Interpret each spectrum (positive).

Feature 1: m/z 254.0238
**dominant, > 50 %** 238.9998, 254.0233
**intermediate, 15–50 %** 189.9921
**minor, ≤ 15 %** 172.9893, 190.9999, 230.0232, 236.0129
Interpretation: Tentative formulas, best first: C9H8N3O4S+, score 0.65. If right, neutral C9H7N3O4S, [M+H]+. If C9H8N3O4S+: fragment formulas: 236.0129 C9H6N3O3S+, 189.9921 C4H4N3O4S+, 172.9893 C6H5O4S+. tR 2.7 min.

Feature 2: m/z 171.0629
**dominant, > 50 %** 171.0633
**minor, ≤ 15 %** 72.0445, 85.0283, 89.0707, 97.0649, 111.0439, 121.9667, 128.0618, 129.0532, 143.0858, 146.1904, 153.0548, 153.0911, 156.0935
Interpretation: Ion formula probably C6H12NaO4+. The call may need more than this one scan. tR 2.6 min.

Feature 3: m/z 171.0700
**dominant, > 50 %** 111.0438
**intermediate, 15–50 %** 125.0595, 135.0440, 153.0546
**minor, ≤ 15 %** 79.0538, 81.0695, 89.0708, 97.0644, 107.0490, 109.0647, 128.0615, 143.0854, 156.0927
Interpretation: Low-mass fragments fit 109.0647 C7H9O+. tR 3.6 min.

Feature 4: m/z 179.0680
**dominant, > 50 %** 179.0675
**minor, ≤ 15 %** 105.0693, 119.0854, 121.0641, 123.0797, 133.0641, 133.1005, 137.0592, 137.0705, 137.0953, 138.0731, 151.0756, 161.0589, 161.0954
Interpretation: Ion formula probably C8H12NaO3+. tR 3.2 min.

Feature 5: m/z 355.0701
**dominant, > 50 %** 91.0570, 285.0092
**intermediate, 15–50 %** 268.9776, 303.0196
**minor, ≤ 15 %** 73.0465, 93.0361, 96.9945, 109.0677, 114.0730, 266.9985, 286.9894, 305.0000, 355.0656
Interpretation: Reads as siloxane background ion. tR 2.8 min.

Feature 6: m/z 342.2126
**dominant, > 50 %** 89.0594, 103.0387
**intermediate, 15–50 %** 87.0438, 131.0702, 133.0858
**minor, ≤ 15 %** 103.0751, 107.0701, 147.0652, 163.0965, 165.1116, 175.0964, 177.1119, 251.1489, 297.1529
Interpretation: Tentatively CCOC(=O)COCCOCCOCCOCCOCCO or a related isomer (C14H28O8, [M+NH4]+). tR 3.9 min.
Peak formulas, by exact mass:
  87.0438 C4H7O2+
  89.0594 C4H9O2+
  103.0387 C4H7O3+
  103.0751 C5H11O2+
  107.0701 C4H11O3+
  131.0702 C6H11O3+
  133.0858 C6H13O3+
  147.0652 C6H11O4+
  163.0965 C7H15O4+
  165.1116 C7H17O4+
  175.0964 C8H15O4+
  177.1119 C8H17O4+
  297.1529 C12H25O8+ (loss of C2H7N)
Candidates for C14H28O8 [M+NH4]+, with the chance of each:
  CCOC(=O)COCCOCCOCCOCCOCCO, p=0.42
  not listed, p=0.58

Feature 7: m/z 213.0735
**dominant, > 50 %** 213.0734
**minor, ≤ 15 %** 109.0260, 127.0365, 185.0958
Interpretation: Ion formula probably C8H14NaO5+. A better scan would help confirm this. tR 4.0 min.
Peak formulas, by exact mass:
  109.0260 C4H6NaO2+
  127.0365 C4H8NaO3+ (loss of C4H6O2)
  213.0734 precursor

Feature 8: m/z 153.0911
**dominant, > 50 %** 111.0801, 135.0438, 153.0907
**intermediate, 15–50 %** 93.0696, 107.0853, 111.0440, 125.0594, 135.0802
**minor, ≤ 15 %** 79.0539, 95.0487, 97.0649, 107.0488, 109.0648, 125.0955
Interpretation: Composition C9H13O2+; not identified further. tR 3.9 min.
Peak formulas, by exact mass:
  79.0539 C6H7+ (loss of C3H6O2)
  93.0696 C7H9+ (loss of C2H4O2)
  95.0487 C6H7O+ (loss of C3H6O)
  97.0649 C6H9O+ (loss of C3H4O)
  107.0488 C7H7O+ (loss of C2H6O)
  107.0853 C8H11+ (loss of CH2O2)
  109.0648 C7H9O+ (loss of C2H4O)
  111.0440 C6H7O2+ (loss of C3H6)
  111.0801 C7H11O+ (loss of C2H2O)
  125.0594 C7H9O2+ (loss of C2H4)
  125.0955 C8H13O+ (loss of CO)
  135.0802 C9H11O+ (loss of H2O)
  153.0907 precursor

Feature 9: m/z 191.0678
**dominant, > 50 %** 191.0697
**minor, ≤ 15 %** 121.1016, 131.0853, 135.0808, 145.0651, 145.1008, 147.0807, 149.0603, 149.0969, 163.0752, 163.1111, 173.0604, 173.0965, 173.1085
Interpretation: Low-mass fragments fit 135.0808 C9H11O+. tR 4.4 min.

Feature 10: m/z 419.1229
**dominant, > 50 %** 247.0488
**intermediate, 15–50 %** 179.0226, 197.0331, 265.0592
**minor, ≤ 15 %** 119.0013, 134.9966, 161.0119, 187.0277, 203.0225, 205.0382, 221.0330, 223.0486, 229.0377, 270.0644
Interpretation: Reads as metal adduct ion. tR 4.0 min.

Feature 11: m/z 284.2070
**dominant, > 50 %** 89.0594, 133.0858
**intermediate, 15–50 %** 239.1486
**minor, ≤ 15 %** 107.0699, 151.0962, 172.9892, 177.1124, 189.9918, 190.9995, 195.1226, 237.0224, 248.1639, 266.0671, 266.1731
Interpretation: [M+NH4]+ of C12H26O6; best candidate, uncertain: 3,6,9,12,15-Pentaoxaheptadecan-1-ol, CCOCCOCCOCCOCCOCCO. Class: Organooxygen compounds. tR 2.7 min.
Peak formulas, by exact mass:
  89.0594 C4H9O2+
  107.0699 C4H11O3+
  133.0858 C6H13O3+
  151.0962 C6H15O4+
  195.1226 C8H19O5+ (loss of C4H11NO)
  239.1486 C10H23O6+ (loss of C2H7N)
Candidates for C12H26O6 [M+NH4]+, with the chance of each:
  3,6,9,12,15-Pentaoxaheptadecan-1-ol, CCOCCOCCOCCOCCOCCO, p=0.53
  not listed, p=0.47

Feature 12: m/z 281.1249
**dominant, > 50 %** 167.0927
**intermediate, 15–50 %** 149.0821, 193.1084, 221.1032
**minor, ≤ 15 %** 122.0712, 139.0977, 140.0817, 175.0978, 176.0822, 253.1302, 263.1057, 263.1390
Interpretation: Ion formula probably C12H17N4O4+. tR 3.1 min.
Peak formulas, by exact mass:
  122.0712 C6H8N3+
  139.0977 C6H11N4+
  149.0821 C7H9N4+
  167.0927 C7H11N4O+
  193.1084 C9H13N4O+ (loss of C3H4O3)
  221.1032 C10H13N4O2+ (loss of C2H4O2)

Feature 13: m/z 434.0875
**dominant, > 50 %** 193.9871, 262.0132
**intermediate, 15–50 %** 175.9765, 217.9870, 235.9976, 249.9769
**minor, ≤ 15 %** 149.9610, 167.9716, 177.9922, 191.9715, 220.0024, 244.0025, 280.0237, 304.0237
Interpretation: Likely iron adduct ion: FeC16H26O10+. tR 4.0 min.

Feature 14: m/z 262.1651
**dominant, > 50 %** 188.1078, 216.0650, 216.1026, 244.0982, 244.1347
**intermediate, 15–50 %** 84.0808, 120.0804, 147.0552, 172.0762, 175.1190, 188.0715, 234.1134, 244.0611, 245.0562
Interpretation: Low-mass fragments fit 84.0808 C5H10N+. tR 3.5 min.

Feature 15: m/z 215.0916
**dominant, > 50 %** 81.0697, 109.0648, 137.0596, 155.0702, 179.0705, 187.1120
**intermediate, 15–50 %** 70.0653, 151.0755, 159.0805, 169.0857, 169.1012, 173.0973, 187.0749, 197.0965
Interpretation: Neutral losses: 2 H2O to 179.0705, CH2O2 to 169.0857, C2H4O2 to 155.0702, CH2O2 + H2O to 151.0755. Low-mass fragments fit 155.0702 C8H11O3+, 151.0755 C9H11O2+, 137.0596 C8H9O2+, 109.0648 C7H9O+, 81.0697 C6H9+, 70.0653 C4H8N+. tR 3.7 min.

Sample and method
Acquired on: LTQ Orbitrap Elite
Run details: run type: blank
Title: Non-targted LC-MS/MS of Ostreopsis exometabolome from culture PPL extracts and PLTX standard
Keywords: Ostreopsis, DOM, exometabolome
